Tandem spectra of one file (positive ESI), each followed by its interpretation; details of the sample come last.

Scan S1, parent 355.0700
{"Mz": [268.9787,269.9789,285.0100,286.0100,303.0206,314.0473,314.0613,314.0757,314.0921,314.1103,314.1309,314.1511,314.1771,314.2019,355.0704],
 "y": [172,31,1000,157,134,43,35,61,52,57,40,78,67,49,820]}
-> Likely siloxane background ion. (p = 0.95). It comes off at 0.4 min.

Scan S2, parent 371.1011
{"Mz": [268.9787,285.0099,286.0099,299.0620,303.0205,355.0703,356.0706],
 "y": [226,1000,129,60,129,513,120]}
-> Likely siloxane background ion. A better scan would help confirm this. (p = 0.93). It comes off at 0.5 min.

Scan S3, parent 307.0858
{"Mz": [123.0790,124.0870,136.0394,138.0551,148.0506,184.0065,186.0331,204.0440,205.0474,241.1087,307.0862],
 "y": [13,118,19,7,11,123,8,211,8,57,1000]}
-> [M+H]+ of C13H14N4O3S, probably Cc1cc(C)nc(NS(=O)(=O)c2ccc(NC=O)cc2)n1. (p = 0.72). It comes off at 2.1 min.
Peak formulas, by exact mass: 124.0870 C6H10N3+ from *Nc1nc(C)cc(C)n1; 136.0394 C7H6NO2+; 148.0506 C7H6N3O+; 184.0065 C7H6NO3S+ from *S(=O)(=O)c1ccc(NC=O)cc1; 204.0440 C6H10N3O3S+; 241.1087 C13H13N4O+; 307.0862 precursor
Ranked candidates for C13H14N4O3S [M+H]+: 0.72 Cc1cc(C)nc(NS(=O)(=O)c2ccc(NC=O)cc2)n1; 0.28 something else

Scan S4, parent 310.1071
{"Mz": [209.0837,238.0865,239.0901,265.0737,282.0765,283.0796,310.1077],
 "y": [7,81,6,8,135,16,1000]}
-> C18H16NO4+; most likely C18H15NO4 as [M+H]+. No structure assigned. (p = 0.81). It comes off at 2.2 min.
Peak formulas, by exact mass: 238.0865 C15H12NO2+; 282.0765 C16H12NO4+; 310.1077 precursor
Ranked candidates for C18H15NO4 [M+H]+: 0.12 ethyl 4-(1,3-dioxo-4H-isoquinolin-2-yl)benzoate, CCOC(=O)c1ccc(N2C(=O)Cc3ccccc3C2=O)cc1; 0.88 something else

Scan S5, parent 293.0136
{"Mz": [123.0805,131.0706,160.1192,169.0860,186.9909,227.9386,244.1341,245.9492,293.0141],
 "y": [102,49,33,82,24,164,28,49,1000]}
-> Composition C9H10N4NaO2S2+; not identified further. This ion alone may not settle the call. It comes off at 2.3 min.

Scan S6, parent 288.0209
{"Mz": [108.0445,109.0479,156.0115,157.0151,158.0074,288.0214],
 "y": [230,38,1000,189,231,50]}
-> Tentatively Cc1onc(NS(=O)(=O)c2ccc(N)cc2)c1Cl (C10H10ClN3O3S, [M+H]+). (p = 0.67). It comes off at 2.8 min.
Peak formulas, by exact mass: 108.0445 C6H6NO+; 156.0115 C6H6NO2S+; 288.0214 precursor
Ranked candidates for C10H10ClN3O3S [M+H]+: 0.67 Cc1onc(NS(=O)(=O)c2ccc(N)cc2)c1Cl; 0.33 something else

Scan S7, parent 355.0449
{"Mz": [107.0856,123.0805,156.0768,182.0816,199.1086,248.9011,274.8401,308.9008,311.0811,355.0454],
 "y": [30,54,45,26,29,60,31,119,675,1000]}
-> No confident match or formula. It comes off at 3.8 min.

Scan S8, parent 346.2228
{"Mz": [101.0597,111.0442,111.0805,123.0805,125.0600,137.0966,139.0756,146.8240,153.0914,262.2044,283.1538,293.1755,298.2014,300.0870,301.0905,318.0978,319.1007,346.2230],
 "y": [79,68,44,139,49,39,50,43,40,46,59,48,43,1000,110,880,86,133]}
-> Small ions: 111.0442 C6H7O2+, 101.0597 C5H9O2+. It comes off at 3.9 min.

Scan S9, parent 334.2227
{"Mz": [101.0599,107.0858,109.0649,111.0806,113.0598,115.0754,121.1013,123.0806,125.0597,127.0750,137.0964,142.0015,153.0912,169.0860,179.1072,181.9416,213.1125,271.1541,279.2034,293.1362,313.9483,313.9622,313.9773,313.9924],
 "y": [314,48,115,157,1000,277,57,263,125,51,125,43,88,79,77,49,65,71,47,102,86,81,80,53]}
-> C16H32NO6+; most likely C16H28O6 as [M+NH4]+. No structure assigned. (p = 0.84). It comes off at 4.1 min.
Peak formulas, by exact mass: 101.0599 C5H9O2+; 107.0858 C8H11+; 109.0649 C7H9O+; 111.0806 C7H11O+; 113.0598 C6H9O2+; 115.0754 C6H11O2+; 121.1013 C9H13+; 125.0597 C7H9O2+; 127.0750 C7H11O2+; 137.0964 C9H13O+; 153.0912 C9H13O2+; 169.0860 C9H13O3+; 179.1072 C11H15O2+; 271.1541 C14H23O5+

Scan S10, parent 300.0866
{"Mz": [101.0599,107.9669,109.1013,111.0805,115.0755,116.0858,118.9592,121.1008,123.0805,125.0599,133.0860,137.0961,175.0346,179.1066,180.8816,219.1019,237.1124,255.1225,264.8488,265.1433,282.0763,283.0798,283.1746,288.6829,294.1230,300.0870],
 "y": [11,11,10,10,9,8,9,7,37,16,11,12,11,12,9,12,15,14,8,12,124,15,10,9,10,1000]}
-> Tentative composition C16H14NO5+. (p = 0.54). It comes off at 4.8 min.
Peak formulas, by exact mass: 125.0599 C7H9O2+; 282.0763 C16H12NO4+; 300.0870 precursor

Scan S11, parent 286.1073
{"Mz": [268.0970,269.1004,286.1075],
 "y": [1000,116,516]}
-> [M+H]+ of C16H15NO4, probably Coumarin 343, O=C(O)c1cc2cc3c4c(c2oc1=O)CCCN4CCC3. Likely class: Coumarins and derivatives. (p = 0.81). It comes off at 5.5 min.
Peak formulas, by exact mass: 268.0970 C16H14NO3+; 286.1075 precursor
Ranked candidates for C16H15NO4 [M+H]+: 0.81 Coumarin 343, O=C(O)c1cc2cc3c4c(c2oc1=O)CCCN4CCC3; 0.19 something else

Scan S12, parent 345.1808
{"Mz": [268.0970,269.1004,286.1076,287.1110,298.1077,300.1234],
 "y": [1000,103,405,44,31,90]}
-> Tentative composition C19H25N2O4+. (p = 0.77). It comes off at 5.6 min.
Peak formulas, by exact mass: 268.0970 C16H14NO3+; 286.1076 C16H16NO4+; 300.1234 C17H18NO4+
Ranked candidates for C19H21NO4 [M+NH4]+: 0.12 CCCOC(=O)c1cccc(N2C(=O)C3C4CCC(C4)C3C2=O)c1; 0.08 CC(C)OC(=O)c1cccc(N2C(=O)C3C4CCC(C4)C3C2=O)c1; 0.04 CC(C)OC(=O)c1cc2cc3c4c(c2oc1=O)CCCN4CCC3; 0.76 something else

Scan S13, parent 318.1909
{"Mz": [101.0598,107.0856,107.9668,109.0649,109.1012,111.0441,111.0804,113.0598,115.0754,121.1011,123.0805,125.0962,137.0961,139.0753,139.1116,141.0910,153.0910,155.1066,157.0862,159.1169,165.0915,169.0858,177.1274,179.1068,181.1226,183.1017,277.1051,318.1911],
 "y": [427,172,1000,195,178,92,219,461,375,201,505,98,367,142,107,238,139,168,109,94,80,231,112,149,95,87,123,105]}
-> C15H28NO6+; most likely C15H24O6 as [M+NH4]+. No structure assigned. (p = 0.85). It comes off at 5.6 min.
Peak formulas, by exact mass: 101.0598 C5H9O2+; 107.0856 C8H11+; 109.0649 C7H9O+; 109.1012 C8H13+; 111.0441 C6H7O2+; 111.0804 C7H11O+; 113.0598 C6H9O2+; 115.0754 C6H11O2+; 121.1011 C9H13+; 125.0962 C8H13O+; 137.0961 C9H13O+; 139.0753 C8H11O2+; 139.1116 C9H15O+; 141.0910 C8H13O2+; 153.0910 C9H13O2+; 155.1066 C9H15O2+; 157.0862 C8H13O3+; 159.1169 C12H15+; 165.0915 C10H13O2+; 169.0858 C9H13O3+; 177.1274 C12H17O+; 181.1226 C11H17O2+; 183.1017 C10H15O3+; 318.1911 precursor

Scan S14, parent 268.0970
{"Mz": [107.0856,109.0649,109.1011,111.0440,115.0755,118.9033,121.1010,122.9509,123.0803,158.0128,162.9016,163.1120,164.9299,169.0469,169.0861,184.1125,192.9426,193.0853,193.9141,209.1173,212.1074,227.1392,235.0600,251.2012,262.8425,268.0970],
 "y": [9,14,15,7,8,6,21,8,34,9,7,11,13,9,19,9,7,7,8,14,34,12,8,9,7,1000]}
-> Tentative composition C16H14NO3+. It comes off at 5.7 min.

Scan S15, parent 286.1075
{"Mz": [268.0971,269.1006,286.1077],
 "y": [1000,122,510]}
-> [M+H]+ of C16H15NO4, probably Coumarin 343, O=C(O)c1cc2cc3c4c(c2oc1=O)CCCN4CCC3. Likely class: Coumarins and derivatives. (p = 0.81). It comes off at 6.1 min.
Peak formulas, by exact mass: 268.0971 C16H14NO3+; 286.1077 precursor
Ranked candidates for C16H15NO4 [M+H]+: 0.81 Coumarin 343, O=C(O)c1cc2cc3c4c(c2oc1=O)CCCN4CCC3; 0.19 something else

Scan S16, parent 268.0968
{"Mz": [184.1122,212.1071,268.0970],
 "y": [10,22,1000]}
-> Composition C16H14NO3+; not identified further. (p = 0.95). It comes off at 6.1 min.
Peak formulas, by exact mass: 184.1122 C13H14N+; 212.1071 C14H14NO+; 268.0970 precursor
Ranked candidates: 0.30 Coumarin 343, O=C(O)c1cc2cc3c4c(c2oc1=O)CCCN4CCC3 as [M+H-H2O]+; 0.08 Cc1cc(=O)oc2c1c(=O)n1c3c(cccc23)CCC1 as [M+H]+; 0.62 something else

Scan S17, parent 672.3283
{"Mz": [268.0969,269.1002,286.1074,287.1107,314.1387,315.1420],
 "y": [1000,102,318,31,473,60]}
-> Formula candidates: C38H46N3O8+ (score 0.09, explains 100%). It comes off at 6.2 min.

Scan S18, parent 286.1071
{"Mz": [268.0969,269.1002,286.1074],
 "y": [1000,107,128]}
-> [M+H]+ of C16H15NO4, probably Coumarin 343, O=C(O)c1cc2cc3c4c(c2oc1=O)CCCN4CCC3. (p = 0.81). It comes off at 6.2 min.
Peak formulas, by exact mass: 268.0969 C16H14NO3+; 286.1074 precursor
Ranked candidates for C16H15NO4 [M+H]+: 0.81 Coumarin 343, O=C(O)c1cc2cc3c4c(c2oc1=O)CCCN4CCC3; 0.19 something else

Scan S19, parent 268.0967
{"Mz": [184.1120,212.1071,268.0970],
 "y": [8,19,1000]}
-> Composition C16H14NO3+; not identified further. (p = 0.95). It comes off at 6.2 min.
Peak formulas, by exact mass: 184.1120 C13H14N+; 212.1071 C14H14NO+; 268.0970 precursor
Ranked candidates: 0.30 Coumarin 343, O=C(O)c1cc2cc3c4c(c2oc1=O)CCCN4CCC3 as [M+H-H2O]+; 0.08 Cc1cc(=O)oc2c1c(=O)n1c3c(cccc23)CCC1 as [M+H]+; 0.62 something else

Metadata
Mass spectrometer: Q Exactive
Preparation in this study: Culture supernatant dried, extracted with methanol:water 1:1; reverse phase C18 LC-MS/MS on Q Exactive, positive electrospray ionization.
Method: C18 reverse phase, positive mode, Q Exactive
Run type: pooled QC
Dataset: Populus trees 153 microbial isolates
